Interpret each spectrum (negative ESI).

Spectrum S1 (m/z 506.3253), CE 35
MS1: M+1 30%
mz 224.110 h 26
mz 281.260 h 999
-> Ion formula probably C25H49NO7P-. Another ion of the same compound would help confirm this. Retention time: 90.1 min.

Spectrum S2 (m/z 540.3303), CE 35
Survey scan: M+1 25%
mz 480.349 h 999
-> Ion formula C25H51NO9P-; adduct and structure open. This scan alone may not settle the call. Retention time: 87.1 min.

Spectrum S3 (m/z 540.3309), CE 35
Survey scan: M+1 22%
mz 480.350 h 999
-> Ion formula C25H51NO9P-; adduct and structure open. This scan alone may not settle the call. Retention time: 88.0 min.

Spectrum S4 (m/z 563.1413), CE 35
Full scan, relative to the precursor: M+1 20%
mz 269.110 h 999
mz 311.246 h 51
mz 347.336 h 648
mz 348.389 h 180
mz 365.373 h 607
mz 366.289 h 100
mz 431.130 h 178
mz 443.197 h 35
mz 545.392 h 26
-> Ion formula probably C26H27O14-. This scan alone may not settle the call. Much of the strong signal is not assigned to this ion. Retention time: 87.8 min.

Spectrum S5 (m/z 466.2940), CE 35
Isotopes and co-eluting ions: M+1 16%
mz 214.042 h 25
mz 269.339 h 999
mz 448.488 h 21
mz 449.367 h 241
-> Ion formula probably C22H45NO7P-. Much of the strong signal is not assigned to this ion. Retention time: 89.0 min.

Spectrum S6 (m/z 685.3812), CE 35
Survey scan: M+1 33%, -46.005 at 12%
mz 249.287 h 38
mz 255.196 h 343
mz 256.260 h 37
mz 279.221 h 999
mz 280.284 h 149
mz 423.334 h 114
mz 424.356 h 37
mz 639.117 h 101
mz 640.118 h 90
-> Ion formula probably C35H57O13-. This scan alone may not settle the call. Much of the strong signal is not assigned to this ion. Retention time: 89.3 min.

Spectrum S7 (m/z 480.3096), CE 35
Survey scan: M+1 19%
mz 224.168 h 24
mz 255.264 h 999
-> Ion formula probably C23H47NO7P-. This scan alone may not settle the call. Much of the strong signal is not assigned to this ion. Retention time: 87.2 min.

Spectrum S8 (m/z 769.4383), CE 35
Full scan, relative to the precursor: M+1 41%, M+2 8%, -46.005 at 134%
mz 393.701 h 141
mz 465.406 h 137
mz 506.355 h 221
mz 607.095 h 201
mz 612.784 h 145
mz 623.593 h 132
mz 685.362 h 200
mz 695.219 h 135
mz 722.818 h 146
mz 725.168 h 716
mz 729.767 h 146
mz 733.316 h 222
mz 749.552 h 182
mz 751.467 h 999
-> Ion formula probably C40H65O14-. Another ion of the same compound would help confirm this. Much of the strong signal is not assigned to this ion. Retention time: 86.8 min.

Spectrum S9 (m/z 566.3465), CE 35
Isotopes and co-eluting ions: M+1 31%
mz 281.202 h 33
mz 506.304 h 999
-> Ion formula probably C27H53NO9P-. This scan alone may not settle the call. Retention time: 87.7 min.

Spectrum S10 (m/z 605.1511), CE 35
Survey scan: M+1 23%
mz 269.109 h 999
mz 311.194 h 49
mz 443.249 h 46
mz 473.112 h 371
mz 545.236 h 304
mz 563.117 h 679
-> Ion formula C28H29O15-; adduct and structure open. This scan alone may not settle the call. Much of the strong signal is not assigned to this ion. Retention time: 87.1 min.

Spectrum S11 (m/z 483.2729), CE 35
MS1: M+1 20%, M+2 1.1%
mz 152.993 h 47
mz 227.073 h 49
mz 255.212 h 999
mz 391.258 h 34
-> Tentatively the lipid LPG 16:0 (C22H45O9P, [M-H]-). Estimated probability 0.59. Retention time: 88.2 min.

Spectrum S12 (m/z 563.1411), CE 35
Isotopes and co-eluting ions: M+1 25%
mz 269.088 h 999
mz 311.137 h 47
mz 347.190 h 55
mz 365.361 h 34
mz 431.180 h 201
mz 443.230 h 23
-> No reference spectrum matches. Ranked ion formulas (unconfirmed): C18H33N2O14P2- (score 0.37, explains 81%). Retention time: 89.7 min.

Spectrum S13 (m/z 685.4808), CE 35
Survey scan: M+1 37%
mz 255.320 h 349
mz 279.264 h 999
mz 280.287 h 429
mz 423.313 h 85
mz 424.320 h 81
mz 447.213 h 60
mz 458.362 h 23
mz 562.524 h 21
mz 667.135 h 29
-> Ion formula probably C38H70O8P-. This scan alone may not settle the call. Much of the strong signal is not assigned to this ion. Retention time: 88.2 min.

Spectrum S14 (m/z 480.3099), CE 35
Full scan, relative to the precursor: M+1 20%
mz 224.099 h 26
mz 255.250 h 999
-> Ion formula probably C23H47NO7P-. Another ion of the same compound would help confirm this. Much of the strong signal is not assigned to this ion. Retention time: 86.7 min.

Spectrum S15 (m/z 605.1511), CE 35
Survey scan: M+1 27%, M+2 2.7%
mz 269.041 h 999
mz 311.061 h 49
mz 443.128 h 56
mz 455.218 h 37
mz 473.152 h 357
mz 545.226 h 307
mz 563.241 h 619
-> Ion formula C28H29O15-; adduct and structure open. This scan alone may not settle the call. Much of the strong signal is not assigned to this ion. Retention time: 88.0 min.

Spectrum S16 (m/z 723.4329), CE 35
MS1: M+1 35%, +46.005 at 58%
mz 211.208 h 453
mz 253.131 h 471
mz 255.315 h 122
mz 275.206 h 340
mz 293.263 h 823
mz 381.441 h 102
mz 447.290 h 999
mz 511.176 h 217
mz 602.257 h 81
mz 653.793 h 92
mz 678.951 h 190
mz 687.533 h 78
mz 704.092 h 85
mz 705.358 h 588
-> Ion formula probably C39H63O12-. This scan alone may not settle the call. Much of the strong signal is not assigned to this ion. Retention time: 86.7 min.

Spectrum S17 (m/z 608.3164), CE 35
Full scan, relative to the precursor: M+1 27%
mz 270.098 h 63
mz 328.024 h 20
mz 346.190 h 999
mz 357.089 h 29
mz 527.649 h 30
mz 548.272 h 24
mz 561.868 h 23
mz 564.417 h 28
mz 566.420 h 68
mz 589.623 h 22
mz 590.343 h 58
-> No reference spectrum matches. Ranked ion formulas (unconfirmed): C35H47NO6P- (score 0.10, explains 50%). Retention time: 87.1 min.

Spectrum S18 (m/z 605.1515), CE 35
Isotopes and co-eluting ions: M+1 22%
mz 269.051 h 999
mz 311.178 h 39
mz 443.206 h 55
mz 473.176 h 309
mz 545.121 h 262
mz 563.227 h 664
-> Ion formula C28H29O15-; adduct and structure open. This scan alone may not settle the call. Much of the strong signal is not assigned to this ion. Retention time: 89.0 min.

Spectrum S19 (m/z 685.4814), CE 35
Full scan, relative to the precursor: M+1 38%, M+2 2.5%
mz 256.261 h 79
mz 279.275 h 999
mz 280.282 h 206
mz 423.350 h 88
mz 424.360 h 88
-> Ion formula probably C38H70O8P-. This scan alone may not settle the call. Much of the strong signal is not assigned to this ion. Retention time: 88.8 min.

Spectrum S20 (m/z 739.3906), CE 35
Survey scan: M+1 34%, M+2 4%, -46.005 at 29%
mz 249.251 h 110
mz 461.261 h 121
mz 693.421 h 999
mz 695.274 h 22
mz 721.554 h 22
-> Ion formula probably C38H59O14-. This scan alone may not settle the call. Much of the strong signal is not assigned to this ion. Retention time: 88.2 min.

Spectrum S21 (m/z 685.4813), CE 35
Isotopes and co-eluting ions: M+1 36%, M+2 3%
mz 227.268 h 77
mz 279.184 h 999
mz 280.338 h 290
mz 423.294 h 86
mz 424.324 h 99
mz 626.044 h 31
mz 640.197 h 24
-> Ion formula probably C38H70O8P-. This scan alone may not settle the call. Retention time: 89.9 min.

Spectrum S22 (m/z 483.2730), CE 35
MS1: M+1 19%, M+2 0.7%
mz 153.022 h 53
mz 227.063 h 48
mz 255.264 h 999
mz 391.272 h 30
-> Ion formula C22H44O9P-; adduct and structure open. This scan alone may not settle the call. Much of the strong signal is not assigned to this ion. Retention time: 87.7 min.

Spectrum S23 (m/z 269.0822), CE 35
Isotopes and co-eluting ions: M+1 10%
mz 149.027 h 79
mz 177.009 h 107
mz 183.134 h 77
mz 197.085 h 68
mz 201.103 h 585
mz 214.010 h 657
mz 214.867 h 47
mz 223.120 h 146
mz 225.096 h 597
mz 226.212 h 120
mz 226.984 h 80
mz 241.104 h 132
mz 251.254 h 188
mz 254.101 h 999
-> Ion formula C16H13O4-; adduct and structure open. This scan alone may not settle the call. Much of the strong signal is not assigned to this ion. Retention time: 87.4 min.

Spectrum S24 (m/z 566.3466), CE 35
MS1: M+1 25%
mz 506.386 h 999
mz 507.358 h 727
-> Ion formula C27H53NO9P-; adduct and structure open. This scan alone may not settle the call. Much of the strong signal is not assigned to this ion. Retention time: 90.0 min.

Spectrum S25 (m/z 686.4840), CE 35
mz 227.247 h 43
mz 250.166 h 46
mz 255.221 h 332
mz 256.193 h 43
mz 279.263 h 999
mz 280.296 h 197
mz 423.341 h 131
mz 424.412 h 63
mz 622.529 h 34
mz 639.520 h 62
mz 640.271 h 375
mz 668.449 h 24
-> Ion formula probably C38H70O8P-. What was isolated is the M+1 isotope of that ion. The spectrum may be mixed. Retention time: 89.3 min.

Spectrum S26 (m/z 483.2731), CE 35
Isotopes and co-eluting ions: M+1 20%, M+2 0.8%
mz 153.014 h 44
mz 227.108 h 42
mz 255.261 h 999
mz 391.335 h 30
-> Ion formula probably C22H44O9P-. This scan alone may not settle the call. Much of the strong signal is not assigned to this ion. Retention time: 88.7 min.

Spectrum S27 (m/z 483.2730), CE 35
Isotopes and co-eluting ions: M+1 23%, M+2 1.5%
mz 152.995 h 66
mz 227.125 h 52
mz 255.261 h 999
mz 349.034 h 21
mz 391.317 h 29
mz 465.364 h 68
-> Ion formula probably C22H44O9P-. Much of the strong signal is not assigned to this ion. Retention time: 89.7 min.

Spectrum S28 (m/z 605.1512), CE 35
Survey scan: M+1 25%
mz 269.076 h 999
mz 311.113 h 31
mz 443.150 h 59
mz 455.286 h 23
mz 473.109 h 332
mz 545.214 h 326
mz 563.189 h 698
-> Ion formula C28H29O15-; adduct and structure open. This scan alone may not settle the call. Much of the strong signal is not assigned to this ion. Retention time: 89.5 min.

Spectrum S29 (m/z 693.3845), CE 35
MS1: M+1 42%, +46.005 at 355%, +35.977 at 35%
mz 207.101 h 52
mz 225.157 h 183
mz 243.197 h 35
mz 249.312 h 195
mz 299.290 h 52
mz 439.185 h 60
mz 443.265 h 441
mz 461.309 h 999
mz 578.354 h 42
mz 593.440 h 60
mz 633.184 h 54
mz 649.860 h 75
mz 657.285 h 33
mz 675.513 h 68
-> Ion formula probably C37H57O12-. Another ion of the same compound would help confirm this. Retention time: 88.3 min.

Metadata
Listed for the study as a whole: Petroselinum crispum, blank sample
Instrument: LTQ-FT (Thermo Fisher Scientific)
This injection: tissue: shoot; treatment: greenhouse grown, 34S labeled; cultivar: Paramount
Study: LC-MS analysis of parsley
